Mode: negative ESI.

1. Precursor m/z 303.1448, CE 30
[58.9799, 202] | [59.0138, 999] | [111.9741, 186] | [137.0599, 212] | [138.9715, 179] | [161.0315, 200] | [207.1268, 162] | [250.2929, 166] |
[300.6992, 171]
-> Composition C14H23O7-; not identified further. This scan alone may not settle the call. The spectrum may be mixed. Eluted at 3.4 min.

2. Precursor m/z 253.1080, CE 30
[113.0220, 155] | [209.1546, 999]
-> Best ion formula, uncertain: C13H17O5-. This ion alone may not settle the call. The spectrum may be mixed. Eluted at 3.4 min.

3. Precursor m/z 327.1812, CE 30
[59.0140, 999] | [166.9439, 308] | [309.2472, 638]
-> Best ion formula, uncertain: C17H27O6-. This scan alone may not settle the call. The spectrum may be mixed. Eluted at 3.4 min.
Assigned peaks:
- 59.0140: C2H3O2-

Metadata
Source: Caenorhabditis elegans
Instrument: Thermo Orbitrap ID-X Tribrid
Preparation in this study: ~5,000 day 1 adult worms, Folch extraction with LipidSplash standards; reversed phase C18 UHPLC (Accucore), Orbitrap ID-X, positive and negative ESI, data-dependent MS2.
This injection: medium: NGM plates with OP50, 51 mM NaCl; material: whole worms (day 1 adults); time: day 1 adult; genotype: osm-8(dr170) mutant; method: negative mode lipidomics, C18
Dataset: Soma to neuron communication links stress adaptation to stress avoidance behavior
